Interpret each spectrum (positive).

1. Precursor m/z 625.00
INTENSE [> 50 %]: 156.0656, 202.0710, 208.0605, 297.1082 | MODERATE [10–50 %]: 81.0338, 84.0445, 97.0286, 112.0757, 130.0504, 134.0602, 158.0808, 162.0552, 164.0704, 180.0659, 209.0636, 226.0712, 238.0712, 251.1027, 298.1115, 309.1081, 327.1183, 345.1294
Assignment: Likely inorganic or metal-containing ion. This scan alone may not settle the call. Confidence 0.78. Retention time: 0.7 min.

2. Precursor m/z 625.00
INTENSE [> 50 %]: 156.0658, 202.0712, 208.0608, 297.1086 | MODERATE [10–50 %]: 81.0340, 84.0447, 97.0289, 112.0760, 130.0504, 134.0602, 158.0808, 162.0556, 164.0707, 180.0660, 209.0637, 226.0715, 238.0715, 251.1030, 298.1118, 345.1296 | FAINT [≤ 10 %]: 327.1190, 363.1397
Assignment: Likely inorganic or metal-containing ion. This scan alone may not settle the call. Confidence 0.78. Retention time: 0.7 min.

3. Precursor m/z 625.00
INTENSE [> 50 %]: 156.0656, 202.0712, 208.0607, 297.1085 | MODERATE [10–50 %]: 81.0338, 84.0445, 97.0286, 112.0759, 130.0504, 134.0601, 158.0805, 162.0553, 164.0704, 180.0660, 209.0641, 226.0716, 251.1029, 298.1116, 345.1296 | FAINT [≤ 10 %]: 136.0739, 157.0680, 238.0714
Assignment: Likely inorganic or metal-containing ion. This scan alone may not settle the call. Confidence 0.78. Retention time: 0.7 min.

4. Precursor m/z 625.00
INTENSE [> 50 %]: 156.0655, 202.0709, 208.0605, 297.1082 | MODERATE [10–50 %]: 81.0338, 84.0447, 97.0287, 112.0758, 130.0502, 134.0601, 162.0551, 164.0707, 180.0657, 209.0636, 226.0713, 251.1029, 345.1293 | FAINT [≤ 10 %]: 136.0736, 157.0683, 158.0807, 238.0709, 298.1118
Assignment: Likely inorganic or metal-containing ion. This scan alone may not settle the call. Confidence 0.78. Retention time: 0.7 min.

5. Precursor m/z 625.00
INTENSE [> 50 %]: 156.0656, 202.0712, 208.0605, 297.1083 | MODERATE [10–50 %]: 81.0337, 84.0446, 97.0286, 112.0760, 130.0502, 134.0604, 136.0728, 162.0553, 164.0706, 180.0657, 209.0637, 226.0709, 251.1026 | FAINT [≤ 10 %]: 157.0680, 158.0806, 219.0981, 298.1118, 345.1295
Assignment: Likely inorganic or metal-containing ion. This scan alone may not settle the call. Confidence 0.78. Retention time: 0.7 min.

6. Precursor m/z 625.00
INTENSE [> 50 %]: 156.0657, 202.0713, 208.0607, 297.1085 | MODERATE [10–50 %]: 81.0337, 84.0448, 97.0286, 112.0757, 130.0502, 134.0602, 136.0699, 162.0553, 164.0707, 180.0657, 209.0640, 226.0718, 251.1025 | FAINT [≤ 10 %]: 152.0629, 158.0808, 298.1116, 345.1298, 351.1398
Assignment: Likely inorganic or metal-containing ion. This scan alone may not settle the call. Confidence 0.78. Retention time: 0.7 min.

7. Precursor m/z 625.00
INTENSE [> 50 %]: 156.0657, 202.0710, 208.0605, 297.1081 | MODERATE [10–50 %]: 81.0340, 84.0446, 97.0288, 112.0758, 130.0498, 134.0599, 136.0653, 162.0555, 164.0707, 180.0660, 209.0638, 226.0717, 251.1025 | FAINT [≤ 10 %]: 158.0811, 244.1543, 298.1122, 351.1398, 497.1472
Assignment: Likely inorganic or metal-containing ion. This scan alone may not settle the call. Confidence 0.78. Retention time: 0.7 min.

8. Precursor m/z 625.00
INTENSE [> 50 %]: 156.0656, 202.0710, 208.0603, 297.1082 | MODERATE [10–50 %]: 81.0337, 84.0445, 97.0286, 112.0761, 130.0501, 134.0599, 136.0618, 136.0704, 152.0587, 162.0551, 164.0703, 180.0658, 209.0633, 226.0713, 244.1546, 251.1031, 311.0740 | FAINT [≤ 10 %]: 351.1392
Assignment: Likely inorganic or metal-containing ion. This scan alone may not settle the call. Confidence 0.78. Retention time: 0.7 min.

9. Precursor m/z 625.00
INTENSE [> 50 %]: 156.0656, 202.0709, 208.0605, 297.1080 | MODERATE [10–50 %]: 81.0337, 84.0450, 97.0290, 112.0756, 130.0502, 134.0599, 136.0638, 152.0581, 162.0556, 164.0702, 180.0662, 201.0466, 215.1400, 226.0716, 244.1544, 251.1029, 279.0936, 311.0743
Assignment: Likely inorganic or metal-containing ion. This scan alone may not settle the call. Confidence 0.78. Retention time: 0.7 min.

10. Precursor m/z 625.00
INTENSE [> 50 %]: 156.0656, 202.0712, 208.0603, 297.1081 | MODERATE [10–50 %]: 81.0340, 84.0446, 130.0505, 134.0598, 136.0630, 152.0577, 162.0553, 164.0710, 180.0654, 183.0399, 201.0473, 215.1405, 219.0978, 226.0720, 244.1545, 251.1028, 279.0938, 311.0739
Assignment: Likely inorganic or metal-containing ion. This scan alone may not settle the call. Confidence 0.78. Retention time: 0.7 min.

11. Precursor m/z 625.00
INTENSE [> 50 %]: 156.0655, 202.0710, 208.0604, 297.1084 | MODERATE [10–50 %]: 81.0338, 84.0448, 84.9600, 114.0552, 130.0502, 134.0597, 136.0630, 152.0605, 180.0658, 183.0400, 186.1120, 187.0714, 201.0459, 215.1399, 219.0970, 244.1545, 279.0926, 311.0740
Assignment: Likely inorganic or metal-containing ion. This scan alone may not settle the call. Confidence 0.78. Retention time: 0.7 min.

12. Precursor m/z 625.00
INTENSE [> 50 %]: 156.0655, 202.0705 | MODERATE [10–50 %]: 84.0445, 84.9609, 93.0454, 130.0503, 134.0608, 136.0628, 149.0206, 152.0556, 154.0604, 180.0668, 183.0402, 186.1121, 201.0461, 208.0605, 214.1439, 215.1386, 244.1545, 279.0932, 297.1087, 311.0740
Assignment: Likely inorganic or metal-containing ion. This scan alone may not settle the call. Confidence 0.78. Retention time: 0.8 min.

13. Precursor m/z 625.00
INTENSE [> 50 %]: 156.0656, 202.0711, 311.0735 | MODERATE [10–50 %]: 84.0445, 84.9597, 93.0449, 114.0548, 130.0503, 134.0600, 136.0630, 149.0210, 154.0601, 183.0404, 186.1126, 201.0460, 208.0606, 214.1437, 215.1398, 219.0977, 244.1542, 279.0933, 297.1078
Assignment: Likely inorganic or metal-containing ion. This scan alone may not settle the call. Confidence 0.78. Retention time: 0.8 min.

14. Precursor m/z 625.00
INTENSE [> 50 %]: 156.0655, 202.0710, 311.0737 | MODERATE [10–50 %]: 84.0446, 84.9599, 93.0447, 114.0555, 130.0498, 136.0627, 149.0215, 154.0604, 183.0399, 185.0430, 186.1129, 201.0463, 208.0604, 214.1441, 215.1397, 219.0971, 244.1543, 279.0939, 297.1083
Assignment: Likely inorganic or metal-containing ion. This scan alone may not settle the call. Confidence 0.78. Retention time: 0.8 min.

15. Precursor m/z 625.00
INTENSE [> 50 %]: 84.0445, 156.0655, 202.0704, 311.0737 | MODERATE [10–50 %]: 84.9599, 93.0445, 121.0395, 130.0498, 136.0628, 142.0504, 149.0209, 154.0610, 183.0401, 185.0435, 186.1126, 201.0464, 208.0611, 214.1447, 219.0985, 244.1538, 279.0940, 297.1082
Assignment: Likely inorganic or metal-containing ion. This scan alone may not settle the call. Confidence 0.78. Retention time: 0.8 min.

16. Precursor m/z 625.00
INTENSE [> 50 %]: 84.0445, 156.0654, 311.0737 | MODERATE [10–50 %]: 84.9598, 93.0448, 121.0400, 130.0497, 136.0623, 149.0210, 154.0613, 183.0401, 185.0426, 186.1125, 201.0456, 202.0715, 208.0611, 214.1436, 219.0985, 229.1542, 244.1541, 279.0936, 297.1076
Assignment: Likely inorganic or metal-containing ion. This scan alone may not settle the call. Confidence 0.78. Retention time: 0.8 min.

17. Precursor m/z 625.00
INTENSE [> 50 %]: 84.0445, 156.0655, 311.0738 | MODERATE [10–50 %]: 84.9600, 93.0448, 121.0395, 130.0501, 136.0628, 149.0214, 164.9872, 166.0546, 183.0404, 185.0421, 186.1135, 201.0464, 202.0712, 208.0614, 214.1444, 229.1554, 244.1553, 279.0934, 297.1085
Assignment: Likely inorganic or metal-containing ion. This scan alone may not settle the call. Confidence 0.78. Retention time: 0.8 min.

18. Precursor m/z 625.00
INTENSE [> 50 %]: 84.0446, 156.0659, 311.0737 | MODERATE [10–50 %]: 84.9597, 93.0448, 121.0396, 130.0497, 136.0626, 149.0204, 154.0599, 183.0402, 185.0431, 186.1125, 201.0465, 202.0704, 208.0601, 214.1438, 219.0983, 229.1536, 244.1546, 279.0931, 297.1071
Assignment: Likely inorganic or metal-containing ion. This scan alone may not settle the call. Confidence 0.78. Retention time: 0.8 min.

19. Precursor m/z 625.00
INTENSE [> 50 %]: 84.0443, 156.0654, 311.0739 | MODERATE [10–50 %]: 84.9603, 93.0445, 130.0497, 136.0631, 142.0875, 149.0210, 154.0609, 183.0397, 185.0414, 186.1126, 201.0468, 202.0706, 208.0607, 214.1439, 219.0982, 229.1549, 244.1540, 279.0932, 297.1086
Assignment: Likely inorganic or metal-containing ion. This scan alone may not settle the call. Confidence 0.78. Retention time: 0.8 min.

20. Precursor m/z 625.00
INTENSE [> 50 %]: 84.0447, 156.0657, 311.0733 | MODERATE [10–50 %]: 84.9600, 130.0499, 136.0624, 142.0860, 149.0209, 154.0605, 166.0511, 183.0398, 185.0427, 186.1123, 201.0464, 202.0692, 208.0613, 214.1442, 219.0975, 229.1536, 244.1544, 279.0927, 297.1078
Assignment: Likely inorganic or metal-containing ion. This scan alone may not settle the call. Confidence 0.78. Retention time: 0.8 min.

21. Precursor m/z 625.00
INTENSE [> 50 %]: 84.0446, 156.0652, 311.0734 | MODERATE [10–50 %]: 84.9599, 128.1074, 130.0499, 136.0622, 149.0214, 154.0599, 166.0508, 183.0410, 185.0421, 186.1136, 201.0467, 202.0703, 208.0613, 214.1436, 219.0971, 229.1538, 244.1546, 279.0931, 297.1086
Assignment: Likely inorganic or metal-containing ion. This scan alone may not settle the call. Confidence 0.78. Retention time: 0.8 min.

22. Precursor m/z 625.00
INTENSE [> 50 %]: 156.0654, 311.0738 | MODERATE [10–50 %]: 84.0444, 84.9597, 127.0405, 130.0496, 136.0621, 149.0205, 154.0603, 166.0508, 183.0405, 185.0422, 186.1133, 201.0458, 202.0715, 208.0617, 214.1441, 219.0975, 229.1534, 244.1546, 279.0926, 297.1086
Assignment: Likely inorganic or metal-containing ion. This scan alone may not settle the call. Confidence 0.78. Retention time: 0.8 min.

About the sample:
Source given for the study: cover crops
Material: root exudate
Setting: hydroponic
Method: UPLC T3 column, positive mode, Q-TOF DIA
Data set: CoverCrop RootExudates LCMS/MS DIA
